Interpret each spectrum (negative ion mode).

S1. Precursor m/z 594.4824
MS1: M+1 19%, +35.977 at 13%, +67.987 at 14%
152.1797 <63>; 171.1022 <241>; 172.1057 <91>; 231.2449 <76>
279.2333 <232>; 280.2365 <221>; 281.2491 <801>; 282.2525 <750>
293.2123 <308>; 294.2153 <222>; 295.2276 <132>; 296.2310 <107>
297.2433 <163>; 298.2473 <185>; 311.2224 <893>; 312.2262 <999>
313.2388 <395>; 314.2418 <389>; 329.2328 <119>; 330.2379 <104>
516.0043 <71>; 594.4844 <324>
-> Likely formula C36H66O6 ([M-H]-, ion C36H65O6-). Likely class: Fatty Acyls. What was isolated is the M+1 isotope of that ion. Estimated probability 0.91. Elutes at 8.5 min. Energy setting: 30.

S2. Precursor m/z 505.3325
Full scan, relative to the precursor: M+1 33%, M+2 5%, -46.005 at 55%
459.3269 <999> (C32H43O2- (CH2O2 lost))
-> Best ion formula, uncertain: C33H45O4-. Estimated probability 0.68. Elutes at 8.5 min. Energy setting: 30.

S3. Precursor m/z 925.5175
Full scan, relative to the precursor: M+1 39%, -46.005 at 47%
78.9587 <69> (O3P-); 152.9956 <999> (C3H6O5P-); 153.9993 <51>; 171.0061 <59> (C3H8O6P-)
280.2364 <41>; 433.2372 <89>; 434.2427 <74>; 435.2468 <61>
-> Composition C45H83O15P2-; not identified further. Likely class: Glycerophospholipids. This scan alone may not settle the call. Estimated probability 0.95. Elutes at 8.6 min. Energy setting: 30.

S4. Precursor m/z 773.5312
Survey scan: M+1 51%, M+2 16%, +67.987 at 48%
112.0760 <50> (C6H10NO-); 114.9676 <43>; 127.0509 <168> (C5H7N2O2-); 145.0613 <75> (C5H9N2O3-)
153.9290 <47>; 209.9426 <40>; 238.2640 <42>; 281.2492 <256> (C18H33O2-)
282.2519 <54>; 293.2126 <127> (C18H29O3-); 294.2161 <52>; 388.1747 <41>
393.9418 <66>; 408.1041 <47>; 423.2860 <385>; 460.8160 <47>
509.9955 <44>; 571.3684 <59>; 687.5250 <60>; 705.5423 <999>
-> Likely formula C41H74N2O7 ([M-H+HCOONa]-, ion C42H74N2NaO9-). Another ion of the same compound would help confirm this. Estimated probability 0.70. Elutes at 8.6 min. Energy setting: 30.

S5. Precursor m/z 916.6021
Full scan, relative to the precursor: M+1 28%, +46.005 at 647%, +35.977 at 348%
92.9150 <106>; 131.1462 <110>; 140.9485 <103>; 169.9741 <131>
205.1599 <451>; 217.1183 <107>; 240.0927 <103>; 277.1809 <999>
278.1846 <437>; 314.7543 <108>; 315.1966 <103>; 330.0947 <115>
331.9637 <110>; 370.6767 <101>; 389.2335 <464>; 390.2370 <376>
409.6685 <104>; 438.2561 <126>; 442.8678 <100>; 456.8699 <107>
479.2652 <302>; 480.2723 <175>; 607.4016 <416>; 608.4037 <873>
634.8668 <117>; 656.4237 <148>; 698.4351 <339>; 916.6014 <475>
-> Tentatively CC(C)(C)c1cc(CCC(=O)OCC(CO)(COC(=O)CCc2cc(C(C)(C)C)c(O)c(C(C)(C)C)c2)COC(=O)CCc2cc(C(C)(C)C)c(O)c(C(C)(C)C)c2)cc(C(C)(C)C)c1O (C56H84O10, [M-H]-). Likely class: Benzene and substituted derivatives. What was isolated is the M+1 isotope of that ion. Estimated probability 0.56. Elutes at 8.6 min. Energy setting: 30.

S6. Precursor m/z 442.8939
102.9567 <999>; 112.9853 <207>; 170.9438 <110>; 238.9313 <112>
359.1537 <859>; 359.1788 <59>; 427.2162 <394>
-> Reads as inorganic or metal-containing ion. Estimated probability 0.80. The spectrum may be mixed. Elutes at 8.7 min. Energy setting: 30.

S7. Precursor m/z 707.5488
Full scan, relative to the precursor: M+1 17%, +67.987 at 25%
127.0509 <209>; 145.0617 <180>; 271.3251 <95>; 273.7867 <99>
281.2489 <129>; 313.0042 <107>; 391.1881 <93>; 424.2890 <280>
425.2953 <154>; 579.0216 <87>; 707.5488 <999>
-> Best ion formula, uncertain: C41H73N2O7-. What was isolated is the M+2 isotope of that ion. Elutes at 8.7 min. Energy setting: 30.

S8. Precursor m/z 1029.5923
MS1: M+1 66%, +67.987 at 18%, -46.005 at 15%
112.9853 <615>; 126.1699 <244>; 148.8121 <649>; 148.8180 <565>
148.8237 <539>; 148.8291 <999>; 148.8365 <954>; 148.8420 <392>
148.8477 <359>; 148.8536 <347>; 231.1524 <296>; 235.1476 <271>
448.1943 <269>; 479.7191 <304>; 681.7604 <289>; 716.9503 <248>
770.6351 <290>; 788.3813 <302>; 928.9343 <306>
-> Composition C58H84F3O12-; not identified further. Another ion of the same compound would help confirm this. Some main peaks are unassigned, so the spectrum may be mixed. Elutes at 8.7 min. Energy setting: 30.

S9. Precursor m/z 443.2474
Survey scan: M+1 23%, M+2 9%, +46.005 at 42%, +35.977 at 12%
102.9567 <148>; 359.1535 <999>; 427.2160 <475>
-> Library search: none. Ranked ion formulas (unconfirmed): C23H39O6S- 0.41. Elutes at 8.7 min. Energy setting: 30.

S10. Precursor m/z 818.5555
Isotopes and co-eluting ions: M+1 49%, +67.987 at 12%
212.8055 <67>; 233.7481 <65>; 255.2326 <585> (C16H31O2-); 277.2174 <200> (C18H29O2-)
279.2325 <66> (C18H31O2-); 295.2278 <999> (C18H31O3-); 326.9129 <56>; 363.8669 <61>
419.5060 <62>; 462.2979 <74> (C23H45NO6P-); 751.6480 <58>; 758.5333 <186> (C41H77NO9P- (C2H4O2 lost))
-> Tentatively the lipid PC 34:2;O (C42H80NO9P, [M+HCOO]-). Estimated probability 0.67. Elutes at 8.8 min. Energy setting: 30.

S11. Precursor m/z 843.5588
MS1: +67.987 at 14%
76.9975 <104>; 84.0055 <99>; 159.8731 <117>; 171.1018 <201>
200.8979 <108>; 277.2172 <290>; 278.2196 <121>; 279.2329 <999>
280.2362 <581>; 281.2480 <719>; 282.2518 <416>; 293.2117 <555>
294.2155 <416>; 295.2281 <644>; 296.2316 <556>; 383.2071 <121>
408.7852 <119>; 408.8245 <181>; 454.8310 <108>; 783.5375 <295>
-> Probably PC 36:4;O, C44H80NO9P, as [M+HCOO]-. What was isolated is the M+1 isotope of that ion. Estimated probability 0.90. Elutes at 8.8 min. Energy setting: 30.

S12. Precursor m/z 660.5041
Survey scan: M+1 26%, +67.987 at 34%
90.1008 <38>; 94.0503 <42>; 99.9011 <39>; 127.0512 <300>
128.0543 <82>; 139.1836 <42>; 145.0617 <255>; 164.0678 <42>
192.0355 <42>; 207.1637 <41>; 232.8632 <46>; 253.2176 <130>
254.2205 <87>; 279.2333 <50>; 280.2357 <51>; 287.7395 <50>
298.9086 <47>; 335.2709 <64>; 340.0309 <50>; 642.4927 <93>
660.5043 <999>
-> Likely formula C39H68N2O6 ([M-H]-, ion C39H67N2O6-). What was isolated is the M+1 isotope of that ion. Estimated probability 0.80. Elutes at 8.8 min. Energy setting: 30.

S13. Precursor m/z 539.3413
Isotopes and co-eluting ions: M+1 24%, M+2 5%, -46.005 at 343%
138.0722 <18>; 141.0751 <16> (C8H13S-); 199.0065 <22> (C8H7O4S-); 206.1102 <18> (C16H14-•)
255.1530 <18>; 255.8025 <19>; 320.8866 <17>; 339.3268 <94> (C22H43O2-)
539.3412 <999> (precursor)
-> Best ion formula, uncertain: C30H51O6S-. This scan alone may not settle the call. Estimated probability 0.70. Elutes at 8.9 min. Energy setting: 30.

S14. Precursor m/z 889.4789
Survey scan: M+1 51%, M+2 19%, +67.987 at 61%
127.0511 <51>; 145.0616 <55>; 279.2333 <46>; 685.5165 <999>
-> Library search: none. No confident formula. Elutes at 9.0 min. Energy setting: 30.

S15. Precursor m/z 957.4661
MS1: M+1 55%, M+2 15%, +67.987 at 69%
112.9856 <95>; 445.2694 <93> (C31H38Cl-); 513.2576 <69>; 685.5161 <999>
-> Best ion formula, uncertain: C45H80ClO15P2-. Another ion of the same compound would help confirm this. Estimated probability 0.56. Elutes at 9.0 min. Energy setting: 30.

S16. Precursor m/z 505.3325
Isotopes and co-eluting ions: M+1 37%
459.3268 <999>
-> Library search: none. Ranked ion formulas (unconfirmed): C33H45O4- 0.61. Precursor loses CH2O2 to 459.3268. Elutes at 9.0 min. Energy setting: 30.

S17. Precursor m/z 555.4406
79.9572 <52>; 339.3268 <999> (C22H43O2-); 555.4396 <44> (precursor)
-> Best ion formula, uncertain: C36H59O4-. Another ion of the same compound would help confirm this. Estimated probability 0.52. The spectrum may be mixed. Elutes at 9.0 min. Energy setting: 30.

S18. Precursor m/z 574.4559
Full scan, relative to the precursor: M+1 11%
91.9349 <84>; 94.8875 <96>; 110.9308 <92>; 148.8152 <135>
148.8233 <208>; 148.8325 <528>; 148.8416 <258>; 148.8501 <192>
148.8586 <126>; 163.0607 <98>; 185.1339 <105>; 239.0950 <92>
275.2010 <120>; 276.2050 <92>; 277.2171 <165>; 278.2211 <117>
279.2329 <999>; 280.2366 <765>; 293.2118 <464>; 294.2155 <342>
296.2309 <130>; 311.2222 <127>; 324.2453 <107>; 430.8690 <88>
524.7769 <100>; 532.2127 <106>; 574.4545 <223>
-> Composition C36H61O5-; not identified further. What was isolated is the M+1 isotope of that ion. Elutes at 9.0 min. Energy setting: 30.

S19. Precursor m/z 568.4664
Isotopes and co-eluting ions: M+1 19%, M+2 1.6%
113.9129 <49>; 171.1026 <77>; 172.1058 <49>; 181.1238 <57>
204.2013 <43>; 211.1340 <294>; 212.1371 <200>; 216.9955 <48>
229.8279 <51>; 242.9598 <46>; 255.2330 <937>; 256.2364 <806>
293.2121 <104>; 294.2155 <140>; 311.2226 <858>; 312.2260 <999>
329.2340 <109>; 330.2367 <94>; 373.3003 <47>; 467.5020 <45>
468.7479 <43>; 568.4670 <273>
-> Composition C34H63O6-; not identified further. What was isolated is the M+1 isotope of that ion. Estimated probability 0.97. Elutes at 9.1 min. Energy setting: 30.

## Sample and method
Organism or sample type: Helicoverpa armigera
Instrument: Thermo Fusion Tribrid Orbitrap
Time: early response (0.5-6 h)
Treatment: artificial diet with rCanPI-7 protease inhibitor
Medium: artificial diet
Material: whole larvae
Method: negative mode
Sample: sample source: Early
Title: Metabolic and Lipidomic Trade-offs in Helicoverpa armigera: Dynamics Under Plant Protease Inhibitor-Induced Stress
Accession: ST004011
